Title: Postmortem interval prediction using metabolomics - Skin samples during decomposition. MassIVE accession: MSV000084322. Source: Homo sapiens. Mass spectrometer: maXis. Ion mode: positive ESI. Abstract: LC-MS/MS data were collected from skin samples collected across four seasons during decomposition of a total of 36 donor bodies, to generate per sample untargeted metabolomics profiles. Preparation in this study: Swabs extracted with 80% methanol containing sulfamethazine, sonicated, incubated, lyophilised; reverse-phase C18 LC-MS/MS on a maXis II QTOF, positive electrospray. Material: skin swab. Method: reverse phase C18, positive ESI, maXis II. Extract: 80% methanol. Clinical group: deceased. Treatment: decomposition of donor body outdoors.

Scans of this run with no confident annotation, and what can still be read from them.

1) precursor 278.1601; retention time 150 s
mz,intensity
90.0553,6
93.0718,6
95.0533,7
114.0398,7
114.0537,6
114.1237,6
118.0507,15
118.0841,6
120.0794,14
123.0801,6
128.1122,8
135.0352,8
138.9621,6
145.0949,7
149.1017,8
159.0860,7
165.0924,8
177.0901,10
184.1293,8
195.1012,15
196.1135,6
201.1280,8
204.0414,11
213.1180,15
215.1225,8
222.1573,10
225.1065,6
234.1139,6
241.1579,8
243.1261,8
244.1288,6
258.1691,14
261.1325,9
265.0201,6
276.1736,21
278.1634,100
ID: Mass differences fit NH3 to 261.1325. Small ions: 90.0553 C3H8NO2+. Formula: undetermined. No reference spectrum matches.

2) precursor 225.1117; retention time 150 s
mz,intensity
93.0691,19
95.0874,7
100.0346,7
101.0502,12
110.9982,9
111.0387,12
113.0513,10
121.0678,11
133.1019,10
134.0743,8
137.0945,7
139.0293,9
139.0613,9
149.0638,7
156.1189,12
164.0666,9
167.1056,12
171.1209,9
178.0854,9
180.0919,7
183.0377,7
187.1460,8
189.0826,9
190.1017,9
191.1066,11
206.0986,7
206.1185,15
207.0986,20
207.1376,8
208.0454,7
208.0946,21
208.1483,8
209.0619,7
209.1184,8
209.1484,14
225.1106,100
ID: Ion formula probably C12H17O4+. This spectrum alone may not be enough to confirm it.

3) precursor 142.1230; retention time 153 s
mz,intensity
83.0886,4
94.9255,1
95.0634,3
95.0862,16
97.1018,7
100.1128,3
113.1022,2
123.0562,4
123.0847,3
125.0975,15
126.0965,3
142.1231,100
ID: Ion formula probably C8H16NO+. (p = 0.84).
Peaks:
  142.1231: C8H16NO+ precursor
  125.0975: C8H13O+ (NH3 lost)
  100.1128: C6H14N+ (C2H2O lost)
  97.1018: C7H13+ (CH3NO lost)
  95.0862: C7H11+ (CH5NO lost)
Ranked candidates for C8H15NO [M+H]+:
  0.07 1-methyl-2-oxabicyclo[2.2.2]octan-4-amine, CC12CCC(N)(CC1)CO2
  0.04 4-(oxolan-3-yl)but-3-en-1-amine, NCCC=CC1CCOC1
  0.89 not listed

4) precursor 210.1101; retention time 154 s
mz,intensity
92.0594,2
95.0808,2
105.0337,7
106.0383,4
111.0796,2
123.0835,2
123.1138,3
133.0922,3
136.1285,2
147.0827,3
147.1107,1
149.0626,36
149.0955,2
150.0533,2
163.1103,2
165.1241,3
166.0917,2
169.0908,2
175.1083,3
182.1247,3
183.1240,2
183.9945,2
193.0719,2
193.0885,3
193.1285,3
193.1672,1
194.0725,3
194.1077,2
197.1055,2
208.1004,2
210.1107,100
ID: Ion formula C11H16NO3+; adduct and structure open. A better scan would help confirm this.

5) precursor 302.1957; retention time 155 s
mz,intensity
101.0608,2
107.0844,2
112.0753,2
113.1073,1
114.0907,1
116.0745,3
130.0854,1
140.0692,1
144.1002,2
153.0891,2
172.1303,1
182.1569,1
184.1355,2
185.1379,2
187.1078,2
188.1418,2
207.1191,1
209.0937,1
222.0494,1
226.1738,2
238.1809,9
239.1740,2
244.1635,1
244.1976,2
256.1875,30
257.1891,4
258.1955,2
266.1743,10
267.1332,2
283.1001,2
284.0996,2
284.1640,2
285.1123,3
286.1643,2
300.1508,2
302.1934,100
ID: Ion formula probably C15H28NO5+.

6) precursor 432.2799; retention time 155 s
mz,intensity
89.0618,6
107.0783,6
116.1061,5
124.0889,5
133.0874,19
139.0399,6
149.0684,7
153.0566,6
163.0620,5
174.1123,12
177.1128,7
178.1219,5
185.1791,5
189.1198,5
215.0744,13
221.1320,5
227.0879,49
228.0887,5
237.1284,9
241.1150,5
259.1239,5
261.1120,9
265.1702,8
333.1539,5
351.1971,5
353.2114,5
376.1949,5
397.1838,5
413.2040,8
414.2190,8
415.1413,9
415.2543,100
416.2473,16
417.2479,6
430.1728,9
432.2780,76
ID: Ion formula probably C18H42NO10+. Another ion of the same compound would help confirm this. (p = 0.86).
Peaks:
  432.2780: C18H42NO10+ precursor
  416.2473: C17H38NO10+ (CH4 lost)
  415.2543: C18H39O10+ (NH3 lost)
  237.1284: C17H17O+
  221.1320: C17H17+
  215.0744: C6H15O8+
  178.1219: C11H16NO+
  177.1128: C8H17O4+
  174.1123: C8H16NO3+
  163.0620: C6H11O5+
  139.0399: C7H7O3+
  133.0874: C6H13O3+

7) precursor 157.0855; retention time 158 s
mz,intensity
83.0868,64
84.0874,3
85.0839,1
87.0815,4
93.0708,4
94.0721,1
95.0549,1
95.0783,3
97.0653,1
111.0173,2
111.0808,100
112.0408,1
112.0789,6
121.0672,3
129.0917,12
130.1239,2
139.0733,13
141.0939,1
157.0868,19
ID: Ion C8H13O3+, likely [M+H]+ of C8H12O3; structure open. (p = 0.89).
Peaks:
  157.0868: C8H13O3+ precursor
  129.0917: C7H13O2+ (CO lost)
  111.0808: C7H11O+ (CH2O2 lost)
  87.0815: C5H11O+ (C3H2O2 lost)
  83.0868: C6H11+ (C2H2O3 lost)
Ranked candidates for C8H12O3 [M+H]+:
  0.11 3,3,5-trimethyloxane-2,6-dione, CC1CC(C)(C)C(=O)OC1=O
  0.89 not listed

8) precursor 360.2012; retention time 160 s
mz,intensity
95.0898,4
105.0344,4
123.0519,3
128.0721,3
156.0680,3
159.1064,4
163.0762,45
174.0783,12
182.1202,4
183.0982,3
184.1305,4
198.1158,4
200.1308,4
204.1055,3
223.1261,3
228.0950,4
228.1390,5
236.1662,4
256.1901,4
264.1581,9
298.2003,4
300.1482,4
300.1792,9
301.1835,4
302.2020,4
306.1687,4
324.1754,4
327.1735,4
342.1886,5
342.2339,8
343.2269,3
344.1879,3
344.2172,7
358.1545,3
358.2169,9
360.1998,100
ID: Mass differences fit C2H4O2 to 300.1792. Small ions: 128.0721 C6H10NO2+. Formula: undetermined. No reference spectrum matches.

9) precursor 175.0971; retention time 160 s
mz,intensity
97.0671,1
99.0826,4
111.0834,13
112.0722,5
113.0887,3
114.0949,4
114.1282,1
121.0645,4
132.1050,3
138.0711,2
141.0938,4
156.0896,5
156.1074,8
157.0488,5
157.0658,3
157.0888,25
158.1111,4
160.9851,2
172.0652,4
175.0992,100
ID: Ion formula probably C8H15O4+. A better scan would help confirm this.

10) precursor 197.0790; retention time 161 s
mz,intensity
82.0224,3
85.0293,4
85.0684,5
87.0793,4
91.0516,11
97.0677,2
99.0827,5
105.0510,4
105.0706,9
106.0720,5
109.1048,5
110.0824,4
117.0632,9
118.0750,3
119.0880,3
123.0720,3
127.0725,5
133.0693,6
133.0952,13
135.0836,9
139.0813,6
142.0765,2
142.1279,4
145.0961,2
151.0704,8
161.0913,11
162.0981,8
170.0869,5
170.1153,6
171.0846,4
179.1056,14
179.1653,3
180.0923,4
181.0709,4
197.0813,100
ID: Ion formula probably C10H13O4+. A better scan would help confirm this.

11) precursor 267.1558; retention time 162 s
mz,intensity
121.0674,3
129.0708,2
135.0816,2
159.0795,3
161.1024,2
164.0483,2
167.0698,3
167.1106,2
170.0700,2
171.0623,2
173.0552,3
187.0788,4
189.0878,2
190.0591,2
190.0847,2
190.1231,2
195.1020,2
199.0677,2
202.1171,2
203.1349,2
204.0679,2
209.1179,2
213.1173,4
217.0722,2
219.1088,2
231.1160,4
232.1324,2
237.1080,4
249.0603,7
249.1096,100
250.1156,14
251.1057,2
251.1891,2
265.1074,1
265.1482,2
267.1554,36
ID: Ion formula probably C15H23O4+. A better scan would help confirm this. Some main peaks are unassigned, so the spectrum may be mixed.

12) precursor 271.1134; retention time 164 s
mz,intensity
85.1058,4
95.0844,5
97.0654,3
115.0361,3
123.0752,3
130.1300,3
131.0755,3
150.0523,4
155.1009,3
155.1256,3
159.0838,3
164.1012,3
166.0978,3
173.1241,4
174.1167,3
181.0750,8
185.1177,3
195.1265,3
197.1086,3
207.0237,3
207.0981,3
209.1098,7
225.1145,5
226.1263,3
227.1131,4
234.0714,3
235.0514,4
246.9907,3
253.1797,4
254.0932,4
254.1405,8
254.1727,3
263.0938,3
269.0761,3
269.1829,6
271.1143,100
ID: Ion formula probably C11H20NaO6+. Another ion of the same compound would help confirm this.

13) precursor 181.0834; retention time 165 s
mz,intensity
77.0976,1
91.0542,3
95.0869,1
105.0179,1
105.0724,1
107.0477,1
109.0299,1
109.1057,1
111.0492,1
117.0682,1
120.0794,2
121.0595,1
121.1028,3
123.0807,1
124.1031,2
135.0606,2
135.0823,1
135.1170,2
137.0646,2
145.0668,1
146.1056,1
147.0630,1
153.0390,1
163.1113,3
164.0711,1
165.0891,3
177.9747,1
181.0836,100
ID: Mass differences fit CH2O2 + H2O to 117.0682. Small ions: 105.0179 C3H5O4+, 95.0869 C7H11+. Formula: undetermined. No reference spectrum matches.

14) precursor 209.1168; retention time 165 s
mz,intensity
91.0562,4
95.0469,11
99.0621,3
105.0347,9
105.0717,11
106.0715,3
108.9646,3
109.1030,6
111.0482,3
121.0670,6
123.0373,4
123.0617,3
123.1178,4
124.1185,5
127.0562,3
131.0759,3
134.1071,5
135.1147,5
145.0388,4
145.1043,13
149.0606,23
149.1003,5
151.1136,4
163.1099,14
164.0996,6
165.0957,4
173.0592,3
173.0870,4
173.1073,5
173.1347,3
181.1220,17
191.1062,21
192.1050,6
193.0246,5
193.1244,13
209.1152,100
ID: Ion formula C12H17O3+; adduct and structure open.

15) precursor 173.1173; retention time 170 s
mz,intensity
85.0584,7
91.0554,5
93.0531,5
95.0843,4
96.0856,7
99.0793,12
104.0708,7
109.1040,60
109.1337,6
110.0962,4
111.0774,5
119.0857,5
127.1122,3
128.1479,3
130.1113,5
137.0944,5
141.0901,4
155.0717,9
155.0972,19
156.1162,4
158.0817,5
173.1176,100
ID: Ion C9H17O3+, likely [M+H]+ of C9H16O3; structure open.
